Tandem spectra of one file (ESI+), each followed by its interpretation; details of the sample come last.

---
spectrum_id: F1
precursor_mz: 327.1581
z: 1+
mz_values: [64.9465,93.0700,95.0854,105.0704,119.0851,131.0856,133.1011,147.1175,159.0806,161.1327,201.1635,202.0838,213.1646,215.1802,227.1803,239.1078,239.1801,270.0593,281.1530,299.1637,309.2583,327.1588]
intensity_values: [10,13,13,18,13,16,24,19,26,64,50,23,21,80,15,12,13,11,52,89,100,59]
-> The ion is C20H23O4+. A better scan would help confirm this. RT = 323 s.
Structure candidates for C20H22O4 [M+H]+, most likely first: triptonolide, CC(C)c1ccc2c(c1O)C(=O)CC1C3=C(CCC21C)C(=O)OC3, p=0.19; CC(C)C1=CC2=CC3OC(=O)C4(C)CCC=C(C2=C(O)C1=O)C34C, p=0.09; CC(C)c1cc2c(cc1O)C1(C)CCCC3(C)C(=O)OC(=C31)C2=O, p=0.07; Triptoquinonide, CC(C)C1=CC(=O)C2=C(CCC3C4=C(CCC23C)C(=O)OC4)C1=O, p=0.04; none of these, p=0.61

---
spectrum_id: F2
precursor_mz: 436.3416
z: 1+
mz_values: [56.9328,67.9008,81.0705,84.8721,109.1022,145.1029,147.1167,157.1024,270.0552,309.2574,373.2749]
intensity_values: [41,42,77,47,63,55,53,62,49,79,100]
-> Tentatively Maxacalcitol, C=C1C(=CC=C2CCCC3(C)C2CCC3C(C)OCCC(C)(C)O)CC(O)CC1O (C26H42O4, [M+NH4]+). Likely class: Steroids and steroid derivatives. RT = 325 s.
Structure candidates for C26H42O4 [M+NH4]+, most likely first: Maxacalcitol, C=C1C(=CC=C2CCCC3(C)C2CCC3C(C)OCCC(C)(C)O)CC(O)CC1O, p=0.56; C=C1C(=CC=C2CCCC3(C)C2CCC3C(C)COCC(C)(C)O)CC(O)CC1O, p=0.19; COCOC1CC2CC(=O)CCC2(C)C2CCC3(C)C(C(C)CCC=O)CCC3C12, p=0.04; none of these, p=0.21

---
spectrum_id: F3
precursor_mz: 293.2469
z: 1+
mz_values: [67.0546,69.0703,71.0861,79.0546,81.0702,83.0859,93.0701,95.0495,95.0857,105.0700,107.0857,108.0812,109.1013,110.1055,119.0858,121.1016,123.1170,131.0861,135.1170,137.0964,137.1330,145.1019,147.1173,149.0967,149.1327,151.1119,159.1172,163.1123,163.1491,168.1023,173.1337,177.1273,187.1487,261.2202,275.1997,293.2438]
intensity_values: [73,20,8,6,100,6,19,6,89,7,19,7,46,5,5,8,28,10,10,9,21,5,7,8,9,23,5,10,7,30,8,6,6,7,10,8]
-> Tentatively the lipid FA 18:3 methyl ester (C19H32O2, [M+H]+). RT = 328 s

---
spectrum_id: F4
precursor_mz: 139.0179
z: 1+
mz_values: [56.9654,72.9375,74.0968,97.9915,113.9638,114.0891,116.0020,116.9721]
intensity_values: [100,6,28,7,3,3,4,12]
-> Likely inorganic or metal-containing ion. RT = 329 s

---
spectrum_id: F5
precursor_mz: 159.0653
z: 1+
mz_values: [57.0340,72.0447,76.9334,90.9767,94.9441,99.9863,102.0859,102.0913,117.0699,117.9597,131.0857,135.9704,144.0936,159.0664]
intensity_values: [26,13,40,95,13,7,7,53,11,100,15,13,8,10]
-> Ion formula probably C7H11O4+. Much of the strong signal is not assigned to this ion. RT = 329 s

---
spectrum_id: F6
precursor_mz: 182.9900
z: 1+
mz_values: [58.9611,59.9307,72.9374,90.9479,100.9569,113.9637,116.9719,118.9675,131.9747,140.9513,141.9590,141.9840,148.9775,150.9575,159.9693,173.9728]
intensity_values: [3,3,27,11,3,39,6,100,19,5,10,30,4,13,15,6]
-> Likely inorganic or metal-containing ion. RT = 330 s

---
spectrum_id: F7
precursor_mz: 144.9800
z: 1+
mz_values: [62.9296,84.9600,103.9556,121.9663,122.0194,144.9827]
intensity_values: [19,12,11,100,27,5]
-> Likely inorganic or metal-containing ion. RT = 331 s

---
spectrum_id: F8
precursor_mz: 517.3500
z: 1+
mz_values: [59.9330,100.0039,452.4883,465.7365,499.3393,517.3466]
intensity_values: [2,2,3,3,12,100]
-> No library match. Tentative formulas, best first: C26H49N2O8+ (score 0.22, explains 50%). Neutral losses: H2O to 499.3393. By mass alone: 100.0039 C3H2NO3+. RT = 332 s

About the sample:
Organism: Rattus norvegicus
MS platform: Q Exactive
Study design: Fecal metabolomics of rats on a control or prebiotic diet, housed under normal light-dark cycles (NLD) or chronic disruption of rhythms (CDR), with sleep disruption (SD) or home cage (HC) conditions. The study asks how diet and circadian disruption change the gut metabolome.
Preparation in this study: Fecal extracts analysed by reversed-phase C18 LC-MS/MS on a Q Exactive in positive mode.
Material: feces
Setting: normal light-dark cycle
Treatment: prebiotic diet
Data set: ONR Primary - Rat - fecal
Accession: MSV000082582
